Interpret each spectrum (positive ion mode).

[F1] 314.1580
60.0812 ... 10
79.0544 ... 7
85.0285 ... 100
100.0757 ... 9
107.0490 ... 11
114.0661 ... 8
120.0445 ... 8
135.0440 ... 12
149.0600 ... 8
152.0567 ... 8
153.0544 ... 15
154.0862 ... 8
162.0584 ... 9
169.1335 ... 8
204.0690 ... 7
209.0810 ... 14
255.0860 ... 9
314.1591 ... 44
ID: C15H24NO6+; most likely C15H23NO6 as [M+H]+. No structure assigned. Class: Fatty Acyls. RT = 0.9 min.
Peak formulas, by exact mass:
60.0812 C3H10N+
79.0544 C6H7+
85.0285 C4H5O2+
100.0757 C5H10NO+
107.0490 C7H7O+
120.0445 C7H6NO+
135.0440 C8H7O2+
149.0600 C9H9O2+
153.0544 C8H9O3+
154.0862 C8H12NO2+
209.0810 C11H13O4+
255.0860 C12H15O6+ (loss of C3H9N)
314.1591 C15H24NO6+ (precursor)

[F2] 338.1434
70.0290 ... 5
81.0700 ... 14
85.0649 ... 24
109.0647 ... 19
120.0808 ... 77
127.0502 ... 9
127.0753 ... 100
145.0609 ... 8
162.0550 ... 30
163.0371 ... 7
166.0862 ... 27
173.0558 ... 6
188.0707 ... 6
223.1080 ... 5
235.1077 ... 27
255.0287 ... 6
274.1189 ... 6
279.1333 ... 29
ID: Tentative composition C13H24NO9+. RT = 0.9 min.
Peak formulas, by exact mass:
81.0700 C6H9+
85.0649 C5H9O+
109.0647 C7H9O+
127.0753 C7H11O2+
162.0550 C9H8NO2+
166.0862 C9H12NO2+
188.0707 C11H10NO2+

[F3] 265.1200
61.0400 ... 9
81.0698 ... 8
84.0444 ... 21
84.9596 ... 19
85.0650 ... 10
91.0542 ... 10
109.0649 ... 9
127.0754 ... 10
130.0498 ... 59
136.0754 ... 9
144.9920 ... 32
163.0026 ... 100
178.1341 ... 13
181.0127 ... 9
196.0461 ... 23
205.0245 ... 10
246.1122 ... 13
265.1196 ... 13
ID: By mass alone: 130.0498 C5H8NO3+, 127.0754 C7H11O2+, 109.0649 C7H9O+, 91.0542 C7H7+, 85.0650 C5H9O+, 84.0444 C4H6NO+, 81.0698 C6H9+. RT = 0.7 min

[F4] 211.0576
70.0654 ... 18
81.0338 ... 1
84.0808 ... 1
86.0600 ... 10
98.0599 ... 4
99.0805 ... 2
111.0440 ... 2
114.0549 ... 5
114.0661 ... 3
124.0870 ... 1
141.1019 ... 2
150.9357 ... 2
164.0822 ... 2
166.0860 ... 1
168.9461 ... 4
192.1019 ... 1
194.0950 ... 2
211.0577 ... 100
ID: By mass alone: 114.0661 C4H8N3O+, 111.0440 C6H7O2+, 99.0805 C6H11O+, 81.0338 C5H5O+. RT = 0.8 min

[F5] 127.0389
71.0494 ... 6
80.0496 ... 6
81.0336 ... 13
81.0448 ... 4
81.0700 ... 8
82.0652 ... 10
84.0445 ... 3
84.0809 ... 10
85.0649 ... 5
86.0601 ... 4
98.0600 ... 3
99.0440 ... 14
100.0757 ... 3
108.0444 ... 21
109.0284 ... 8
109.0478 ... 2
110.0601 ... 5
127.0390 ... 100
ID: Mass differences fit H2O to 109.0284, CO to 99.0440, CH2O2 to 81.0336. By mass alone: 109.0284 C6H5O2+, 99.0440 C5H7O2+, 81.0448 C4H5N2+, 81.0336 C5H5O+, 71.0494 C4H7O+. RT = 0.9 min

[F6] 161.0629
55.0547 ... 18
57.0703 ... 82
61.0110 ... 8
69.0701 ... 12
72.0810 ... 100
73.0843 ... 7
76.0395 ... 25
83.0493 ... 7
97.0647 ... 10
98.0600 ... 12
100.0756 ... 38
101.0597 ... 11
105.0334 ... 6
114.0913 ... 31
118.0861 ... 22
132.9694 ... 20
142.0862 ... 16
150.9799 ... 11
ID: Tentative composition C7H13O2S+. Another ion of the same compound would help confirm this. Some main peaks are unassigned, so the spectrum may be mixed. RT = 0.7 min

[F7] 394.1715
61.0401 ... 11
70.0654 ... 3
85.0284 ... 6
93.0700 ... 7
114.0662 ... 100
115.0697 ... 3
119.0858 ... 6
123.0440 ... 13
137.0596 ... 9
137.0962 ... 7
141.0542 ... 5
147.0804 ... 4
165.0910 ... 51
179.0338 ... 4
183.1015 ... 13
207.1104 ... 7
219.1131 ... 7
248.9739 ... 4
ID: Tentative composition C16H28NO10+. Another ion of the same compound would help confirm this. RT = 0.7 min

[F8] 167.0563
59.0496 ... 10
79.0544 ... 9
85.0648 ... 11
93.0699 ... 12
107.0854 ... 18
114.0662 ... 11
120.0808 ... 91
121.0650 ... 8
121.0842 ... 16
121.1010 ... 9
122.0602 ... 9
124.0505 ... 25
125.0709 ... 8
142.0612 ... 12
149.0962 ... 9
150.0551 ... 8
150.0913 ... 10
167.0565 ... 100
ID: C6H7N4O2+; most likely C6H6N4O2 as [M+H]+. No structure assigned. RT = 0.9 min

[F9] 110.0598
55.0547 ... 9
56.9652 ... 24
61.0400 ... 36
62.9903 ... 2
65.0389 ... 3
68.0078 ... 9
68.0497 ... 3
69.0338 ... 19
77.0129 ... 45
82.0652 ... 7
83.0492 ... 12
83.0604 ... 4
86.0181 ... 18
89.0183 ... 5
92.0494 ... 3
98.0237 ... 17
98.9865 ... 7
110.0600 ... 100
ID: Tentative composition C6H8NO+. Some main peaks are unassigned, so the spectrum may be mixed. RT = 0.8 min

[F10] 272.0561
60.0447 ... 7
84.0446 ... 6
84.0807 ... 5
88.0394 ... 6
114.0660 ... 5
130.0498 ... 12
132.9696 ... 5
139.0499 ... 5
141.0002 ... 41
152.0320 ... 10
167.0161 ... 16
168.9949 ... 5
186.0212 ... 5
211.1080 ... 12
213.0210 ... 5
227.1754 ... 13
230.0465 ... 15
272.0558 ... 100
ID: Tentative composition C9H15NNaO5S+. A better scan would help confirm this. RT = 0.8 min.
Peak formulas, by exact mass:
60.0447 C2H6NO+
84.0446 C4H6NO+
84.0807 C5H10N+
88.0394 C3H6NO2+
130.0498 C5H8NO3+
141.0002 C6H5O2S+
152.0320 C5H7NNaO3+
167.0161 C8H7O2S+
168.9949 C7H5O3S+
186.0212 C7H8NO3S+ (loss of C2H7NaO2)
213.0210 C9H9O4S+ (loss of H6NNaO)
230.0465 C7H13NNaO4S+ (loss of C2H2O)
272.0558 C9H15NNaO5S+ (precursor)

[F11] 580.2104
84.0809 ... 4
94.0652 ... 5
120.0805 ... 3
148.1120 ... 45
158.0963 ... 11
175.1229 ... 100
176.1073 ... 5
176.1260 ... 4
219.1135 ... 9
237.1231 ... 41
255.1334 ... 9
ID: By mass alone: 158.0963 C11H12N+, 148.1120 C10H14N+, 94.0652 C6H8N+. RT = 0.7 min

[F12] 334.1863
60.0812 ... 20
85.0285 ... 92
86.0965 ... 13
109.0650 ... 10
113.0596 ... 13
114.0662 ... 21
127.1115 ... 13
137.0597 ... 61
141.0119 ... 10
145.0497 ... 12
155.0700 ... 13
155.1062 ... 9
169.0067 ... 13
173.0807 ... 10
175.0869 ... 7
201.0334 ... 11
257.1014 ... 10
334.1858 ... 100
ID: Probably CAR 8:1;O3, C15H27NO7, as [M+H]+. RT = 0.7 min.
Peak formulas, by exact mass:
60.0812 C3H10N+
85.0285 C4H5O2+
86.0965 C5H12N+
109.0650 C7H9O+
113.0596 C6H9O2+
127.1115 C8H15O+
137.0597 C8H9O2+
145.0497 C6H9O4+
155.0700 C8H11O3+
155.1062 C9H15O2+
173.0807 C8H13O4+
257.1014 C12H17O6+ (loss of C3H11NO)
334.1858 C15H28NO7+ (precursor)

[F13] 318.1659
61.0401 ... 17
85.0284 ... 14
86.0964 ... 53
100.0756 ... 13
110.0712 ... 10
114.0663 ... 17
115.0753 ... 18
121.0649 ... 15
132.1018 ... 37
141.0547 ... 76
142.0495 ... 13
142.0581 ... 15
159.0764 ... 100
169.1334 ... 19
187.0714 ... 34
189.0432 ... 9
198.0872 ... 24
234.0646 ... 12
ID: Tentative composition C13H24N3O6+. RT = 0.8 min.
Structure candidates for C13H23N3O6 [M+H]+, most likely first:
Gly-Glu-Leu, CC(C)CC(NC(=O)C(CCC(=O)O)NC(=O)CN)C(=O)O: 14%
Gly-Glu-Ile, CCC(C)C(NC(=O)C(CCC(=O)O)NC(=O)CN)C(=O)O: 7%
Asp-Ala-Ile, CCC(C)C(NC(=O)C(C)NC(=O)C(N)CC(=O)O)C(=O)O: 7%
Ala-Asp-Leu, CC(C)CC(NC(=O)C(CC(=O)O)NC(=O)C(C)N)C(=O)O: 6%
Ala-Asp-Ile, CCC(C)C(NC(=O)C(CC(=O)O)NC(=O)C(C)N)C(=O)O: 5%
none of these: 61%
Peak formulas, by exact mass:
85.0284 C4H5O2+
86.0964 C5H12N+
100.0756 C5H10NO+
110.0712 C5H8N3+
114.0663 C4H8N3O+
115.0753 C6H11O2+
121.0649 C8H9O+
132.1018 C6H14NO2+
141.0547 C7H9O3+
142.0495 C6H8NO3+
159.0764 C6H11N2O3+
169.1334 C9H17N2O+
187.0714 C7H11N2O4+
198.0872 C8H12N3O3+

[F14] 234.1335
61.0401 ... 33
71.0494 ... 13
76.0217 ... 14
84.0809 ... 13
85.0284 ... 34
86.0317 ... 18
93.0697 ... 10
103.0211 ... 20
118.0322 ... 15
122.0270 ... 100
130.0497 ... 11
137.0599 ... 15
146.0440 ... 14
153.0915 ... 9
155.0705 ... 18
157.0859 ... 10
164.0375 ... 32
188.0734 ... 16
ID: Ion formula C10H20NO5+; adduct and structure open. A better scan would help confirm this. Some main peaks are unassigned, so the spectrum may be mixed. RT = 0.8 min

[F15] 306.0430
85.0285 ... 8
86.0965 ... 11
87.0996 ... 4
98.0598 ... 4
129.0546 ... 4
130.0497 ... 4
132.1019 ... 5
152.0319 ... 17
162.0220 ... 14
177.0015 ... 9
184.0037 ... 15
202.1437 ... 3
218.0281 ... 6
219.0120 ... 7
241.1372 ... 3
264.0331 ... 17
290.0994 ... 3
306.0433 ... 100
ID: Tentative composition C9H17NNaO5S2+. Another ion of the same compound would help confirm this. RT = 0.8 min.
Peak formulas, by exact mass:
85.0285 C4H5O2+
86.0965 C5H12N+
98.0598 C5H8NO+
129.0546 C6H9O3+
130.0497 C5H8NO3+
132.1019 C6H14NO2+
152.0319 C5H7NNaO3+
162.0220 C5H8NO3S+
177.0015 C4H10NaO2S2+
184.0037 C5H7NNaO3S+
218.0281 C6H13NNaO2S2+ (loss of C3H4O3)
219.0120 C6H12NaO3S2+ (loss of C3H5NO2)
264.0331 C7H15NNaO4S2+ (loss of C2H2O)
306.0433 C9H17NNaO5S2+ (precursor)

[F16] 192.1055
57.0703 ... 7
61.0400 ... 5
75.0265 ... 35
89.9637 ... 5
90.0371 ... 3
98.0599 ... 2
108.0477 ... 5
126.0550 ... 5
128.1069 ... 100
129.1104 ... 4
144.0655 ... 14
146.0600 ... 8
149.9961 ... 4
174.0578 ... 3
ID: Tentative composition C8H18NO2S+. RT = 0.9 min.
Peak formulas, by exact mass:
57.0703 C4H9+
75.0265 C3H7S+
108.0477 C3H10NOS+ (loss of C5H8O)
128.1069 C7H14NO+ (loss of CH4OS)

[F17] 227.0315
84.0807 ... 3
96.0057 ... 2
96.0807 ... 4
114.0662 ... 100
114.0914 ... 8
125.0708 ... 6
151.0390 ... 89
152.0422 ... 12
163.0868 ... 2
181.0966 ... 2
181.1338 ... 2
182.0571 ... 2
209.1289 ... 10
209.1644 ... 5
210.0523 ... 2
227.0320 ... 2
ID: No confident match or formula. RT = 0.9 min

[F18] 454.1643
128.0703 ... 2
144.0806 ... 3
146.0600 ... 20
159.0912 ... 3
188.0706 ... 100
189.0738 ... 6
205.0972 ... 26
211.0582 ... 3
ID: Tentative composition C19H25N4O9+. The selected precursor is its M+1 isotope peak. RT = 0.9 min

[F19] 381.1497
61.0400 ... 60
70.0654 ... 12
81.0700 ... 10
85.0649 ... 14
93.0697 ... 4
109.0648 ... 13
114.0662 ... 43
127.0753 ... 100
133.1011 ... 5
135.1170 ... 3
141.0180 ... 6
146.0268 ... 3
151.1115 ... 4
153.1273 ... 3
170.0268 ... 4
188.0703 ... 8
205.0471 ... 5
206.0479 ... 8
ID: By mass alone: 127.0753 C7H11O2+, 114.0662 C4H8N3O+, 109.0648 C7H9O+, 85.0649 C5H9O+, 81.0700 C6H9+, 70.0654 C4H8N+. RT = 0.9 min

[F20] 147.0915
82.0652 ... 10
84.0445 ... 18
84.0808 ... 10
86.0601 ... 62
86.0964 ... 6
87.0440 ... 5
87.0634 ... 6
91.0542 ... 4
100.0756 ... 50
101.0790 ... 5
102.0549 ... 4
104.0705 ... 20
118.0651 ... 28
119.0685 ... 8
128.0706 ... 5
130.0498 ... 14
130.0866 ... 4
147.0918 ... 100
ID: Tentative composition C9H11N2+. A better scan would help confirm this. RT = 0.8 min

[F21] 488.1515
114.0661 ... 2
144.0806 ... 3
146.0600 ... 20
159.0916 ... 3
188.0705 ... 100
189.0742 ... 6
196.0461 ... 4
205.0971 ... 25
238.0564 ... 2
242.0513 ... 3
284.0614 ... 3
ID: Unassigned. RT = 0.8 min

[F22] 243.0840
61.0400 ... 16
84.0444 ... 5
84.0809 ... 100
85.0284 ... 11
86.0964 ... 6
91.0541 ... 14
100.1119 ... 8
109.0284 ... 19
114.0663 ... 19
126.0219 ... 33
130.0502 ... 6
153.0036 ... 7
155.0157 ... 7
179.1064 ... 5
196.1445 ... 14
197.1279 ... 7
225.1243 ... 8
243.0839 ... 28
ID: By mass alone: 91.0541 C7H7+, 85.0284 C4H5O2+, 84.0809 C5H10N+. RT = 0.9 min

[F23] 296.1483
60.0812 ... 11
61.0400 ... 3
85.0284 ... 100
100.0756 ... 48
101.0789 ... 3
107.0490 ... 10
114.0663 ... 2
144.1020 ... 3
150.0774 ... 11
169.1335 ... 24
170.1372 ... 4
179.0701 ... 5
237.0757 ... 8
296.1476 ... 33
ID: C15H22NO5+; most likely C15H21NO5 as [M+H]+. No structure assigned. RT = 0.8 min.
Structure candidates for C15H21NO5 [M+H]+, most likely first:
4-hydroxyphenylacetoylcarnitine, C[N+](C)(C)CC(CC(=O)[O-])OC(=O)Cc1ccc(O)cc1: 26%
none of these: 74%
Peak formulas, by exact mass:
60.0812 C3H10N+
85.0284 C4H5O2+
100.0756 C5H10NO+
107.0490 C7H7O+
179.0701 C10H11O3+
237.0757 C12H13O5+ (loss of C3H9N)
296.1476 C15H22NO5+ (precursor)

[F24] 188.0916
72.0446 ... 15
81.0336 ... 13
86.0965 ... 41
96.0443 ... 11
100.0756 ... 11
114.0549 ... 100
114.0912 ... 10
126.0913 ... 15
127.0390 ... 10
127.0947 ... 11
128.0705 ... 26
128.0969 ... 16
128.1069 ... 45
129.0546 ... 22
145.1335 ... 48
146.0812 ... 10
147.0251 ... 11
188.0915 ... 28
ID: C8H14NO4+; most likely C8H13NO4 as [M+H]+. No structure assigned. RT = 0.7 min.
Peak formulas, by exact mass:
72.0446 C3H6NO+
81.0336 C5H5O+
86.0965 C5H12N+
96.0443 C5H6NO+ (loss of C3H8O3)
100.0756 C5H10NO+ (loss of C3H4O3)
114.0549 C5H8NO2+ (loss of C3H6O2)
114.0912 C6H12NO+ (loss of C2H2O3)
126.0913 C7H12NO+ (loss of CH2O3)
127.0390 C6H7O3+ (loss of C2H7NO)
128.0705 C6H10NO2+ (loss of C2H4O2)
129.0546 C6H9O3+ (loss of C2H5NO)
146.0812 C6H12NO3+ (loss of C2H2O)
188.0915 C8H14NO4+ (precursor)

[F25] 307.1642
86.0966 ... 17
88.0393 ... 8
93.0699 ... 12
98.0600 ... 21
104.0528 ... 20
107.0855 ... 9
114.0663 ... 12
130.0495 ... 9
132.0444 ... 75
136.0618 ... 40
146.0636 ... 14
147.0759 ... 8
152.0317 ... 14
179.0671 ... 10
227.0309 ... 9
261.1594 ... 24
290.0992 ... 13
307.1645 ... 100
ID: Tentative composition C16H23N2O4+. A better scan would help confirm this. RT = 0.7 min.
Peak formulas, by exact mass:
86.0966 C5H12N+
88.0393 C3H6NO2+
93.0699 C7H9+
98.0600 C5H8NO+
107.0855 C8H11+
130.0495 C5H8NO3+
132.0444 C8H6NO+
147.0759 C5H11N2O3+
261.1594 C15H21N2O2+ (loss of CH2O2)
307.1645 C16H23N2O4+ (precursor)

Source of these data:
Source: Homo sapiens
Instrument: Q Exactive
Sample: material: urine; clinical group: no diabetes, overweight; method: C18 RP-UHPLC, positive mode, Q Exactive
Project: IIN - Seed Urine Data
